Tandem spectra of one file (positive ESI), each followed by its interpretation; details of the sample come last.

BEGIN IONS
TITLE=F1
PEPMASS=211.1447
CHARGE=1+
55.0550 17 C4H7+
67.0548 20 C5H7+
69.0703 16 C5H9+
70.0657 82 C4H8N+
72.0813 20 C4H10N+
81.0702 22 C6H9+
84.0812 20 C5H10N+
86.0968 62 C5H12N+
95.0858 24 C7H11+
98.0604 34 C5H8NO+
119.9574 32
125.0711 16 C6H9N2O+
130.9329 19
211.1441 100 precursor
END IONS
C11H19N2O2+; most likely C11H18N2O2 as [M+H]+. No structure assigned. Observed at 347 s.
Chance of each structure for C11H18N2O2 [M+H]+: Cyclo(proline-leucine), CC(C)CC1NC(=O)C2CCCN2C1=O (0.20) | other (0.80)

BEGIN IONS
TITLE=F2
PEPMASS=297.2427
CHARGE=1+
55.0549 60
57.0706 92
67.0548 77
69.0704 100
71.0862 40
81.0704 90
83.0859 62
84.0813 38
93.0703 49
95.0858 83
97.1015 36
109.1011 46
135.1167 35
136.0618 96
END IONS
Low-mass fragments fit 135.1167 C10H15+, 109.1011 C8H13+, 97.1015 C7H13+, 95.0858 C7H11+, 93.0703 C7H9+, 84.0813 C5H10N+, 83.0859 C6H11+, 81.0704 C6H9+, 71.0862 C5H11+, 69.0704 C5H9+, 67.0548 C5H7+, 57.0706 C4H9+, 55.0549 C4H7+. Possible markers: 84.0813 (lysine or pipecolate immonium). Observed at 351 s.

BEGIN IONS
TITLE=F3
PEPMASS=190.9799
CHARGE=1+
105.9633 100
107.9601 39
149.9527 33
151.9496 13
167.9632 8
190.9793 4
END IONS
Likely inorganic or metal-containing ion. Observed at 356 s.

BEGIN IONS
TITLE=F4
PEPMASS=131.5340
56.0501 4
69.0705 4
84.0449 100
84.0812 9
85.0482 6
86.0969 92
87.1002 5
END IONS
Unassigned. Observed at 357 s.

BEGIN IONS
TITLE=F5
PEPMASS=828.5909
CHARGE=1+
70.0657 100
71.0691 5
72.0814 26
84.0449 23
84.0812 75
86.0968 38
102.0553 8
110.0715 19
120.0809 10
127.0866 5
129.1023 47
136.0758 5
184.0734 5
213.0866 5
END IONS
Low-mass fragments fit 120.0809 C8H10N+, 102.0553 C4H8NO2+, 86.0968 C5H12N+, 84.0812 C5H10N+, 84.0449 C4H6NO+, 72.0814 C4H10N+, 70.0657 C4H8N+. Possible markers: 84.0812 (lysine or pipecolate immonium), 84.0449 (glutamate or glutamine fragment), 70.0657 (proline immonium). Observed at 361 s.

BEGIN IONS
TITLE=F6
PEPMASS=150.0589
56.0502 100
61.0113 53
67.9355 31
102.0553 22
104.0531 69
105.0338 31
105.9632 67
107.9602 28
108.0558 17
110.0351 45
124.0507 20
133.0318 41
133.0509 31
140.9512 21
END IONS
C5H12NO2S+; most likely C5H11NO2S as [M+H]+. No structure assigned. Observed at 364 s.

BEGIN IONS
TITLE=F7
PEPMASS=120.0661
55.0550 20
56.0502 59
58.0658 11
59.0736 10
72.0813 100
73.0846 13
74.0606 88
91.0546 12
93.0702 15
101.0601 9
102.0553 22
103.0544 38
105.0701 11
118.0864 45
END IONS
C4H10NO3+; most likely C4H9NO3 as [M+H]+. No structure assigned. Observed at 366 s.

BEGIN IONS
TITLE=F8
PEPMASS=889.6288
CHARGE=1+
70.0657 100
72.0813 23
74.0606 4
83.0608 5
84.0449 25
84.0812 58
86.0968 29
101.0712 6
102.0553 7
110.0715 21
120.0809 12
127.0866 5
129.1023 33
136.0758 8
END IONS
Low-mass fragments fit 120.0809 C8H10N+, 102.0553 C4H8NO2+, 101.0712 C4H9N2O+, 86.0968 C5H12N+, 84.0812 C5H10N+, 84.0449 C4H6NO+, 83.0608 C4H7N2+, 72.0813 C4H10N+, 70.0657 C4H8N+. Possible markers: 86.0968 (leucine or isoleucine immonium), 84.0812 (lysine or pipecolate immonium), 84.0449 (glutamate or glutamine fragment). Observed at 367 s.

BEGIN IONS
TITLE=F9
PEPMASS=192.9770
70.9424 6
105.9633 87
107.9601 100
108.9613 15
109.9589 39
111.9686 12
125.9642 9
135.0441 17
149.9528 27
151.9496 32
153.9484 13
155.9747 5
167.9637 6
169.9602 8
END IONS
Likely inorganic or metal-containing ion. Observed at 367 s.

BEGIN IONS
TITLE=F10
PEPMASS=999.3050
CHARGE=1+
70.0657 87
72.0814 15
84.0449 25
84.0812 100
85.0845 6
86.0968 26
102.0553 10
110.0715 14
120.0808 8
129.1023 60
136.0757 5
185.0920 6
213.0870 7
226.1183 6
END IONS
Low-mass fragments fit 120.0808 C8H10N+, 110.0715 C5H8N3+, 102.0553 C4H8NO2+, 86.0968 C5H12N+, 84.0812 C5H10N+, 84.0449 C4H6NO+, 72.0814 C4H10N+, 70.0657 C4H8N+. Possible markers: 86.0968 (leucine or isoleucine immonium), 84.0812 (lysine or pipecolate immonium), 84.0449 (glutamate or glutamine fragment). Observed at 369 s.

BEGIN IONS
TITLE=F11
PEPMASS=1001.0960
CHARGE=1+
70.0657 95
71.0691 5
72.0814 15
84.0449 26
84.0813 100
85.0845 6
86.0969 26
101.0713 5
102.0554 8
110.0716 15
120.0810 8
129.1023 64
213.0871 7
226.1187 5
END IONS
Low-mass fragments fit 120.0810 C8H10N+, 102.0554 C4H8NO2+, 86.0969 C5H12N+, 84.0813 C5H10N+, 84.0449 C4H6NO+, 72.0814 C4H10N+, 70.0657 C4H8N+. Possible markers: 86.0969 (leucine or isoleucine immonium), 84.0813 (lysine or pipecolate immonium), 84.0449 (glutamate or glutamine fragment). Observed at 370 s.

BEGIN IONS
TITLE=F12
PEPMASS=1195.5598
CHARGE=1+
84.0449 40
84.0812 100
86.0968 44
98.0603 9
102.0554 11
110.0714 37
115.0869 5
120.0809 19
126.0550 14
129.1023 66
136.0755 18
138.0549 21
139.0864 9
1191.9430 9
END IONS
Low-mass fragments fit 120.0809 C8H10N+, 115.0869 C5H11N2O+, 110.0714 C5H8N3+, 102.0554 C4H8NO2+, 98.0603 C5H8NO+, 86.0968 C5H12N+, 84.0812 C5H10N+, 84.0449 C4H6NO+. Possible markers: 120.0809 (phenylalanine immonium), 110.0714 (histidine immonium), 86.0968 (leucine or isoleucine immonium). Observed at 373 s.

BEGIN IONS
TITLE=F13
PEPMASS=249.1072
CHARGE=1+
67.0548 88
69.0704 37
79.0546 50
81.0703 88
84.9601 51
93.0704 66
95.0859 83
105.0700 35
107.0856 39
109.1015 45
121.1012 51
135.1167 40
136.0482 100 C4H7N3NaO+
247.2415 58
END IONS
Tentatively Creatinine, CN1CC(=O)NC1=N (C4H7N3O, [2M+Na]+). This ion alone may not settle the call. Observed at 404 s.

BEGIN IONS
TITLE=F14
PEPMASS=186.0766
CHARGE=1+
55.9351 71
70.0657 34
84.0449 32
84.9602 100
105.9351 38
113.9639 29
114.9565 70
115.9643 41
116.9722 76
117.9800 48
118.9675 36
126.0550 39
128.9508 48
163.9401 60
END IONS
Ion formula probably C8H12NO4+. This ion alone may not settle the call. Some main peaks are unassigned, so the spectrum may be mixed. Observed at 422 s.

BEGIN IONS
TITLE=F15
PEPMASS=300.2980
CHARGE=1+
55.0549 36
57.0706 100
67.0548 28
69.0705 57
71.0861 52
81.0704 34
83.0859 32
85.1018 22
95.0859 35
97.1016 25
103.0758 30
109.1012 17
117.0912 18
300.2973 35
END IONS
Low-mass fragments fit 97.1016 C7H13+, 95.0859 C7H11+, 85.1018 C6H13+, 83.0859 C6H11+, 81.0704 C6H9+, 71.0861 C5H11+, 69.0705 C5H9+, 67.0548 C5H7+, 57.0706 C4H9+, 55.0549 C4H7+. Observed at 432 s.

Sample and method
Source: Mus musculus
MS platform: Q Exactive Plus
This injection: health: acute Chagas disease (T. cruzi infected); time: 10 days of treatment; material: large intestine tissue; intestine segment position: B; treatment: carnitine
Study: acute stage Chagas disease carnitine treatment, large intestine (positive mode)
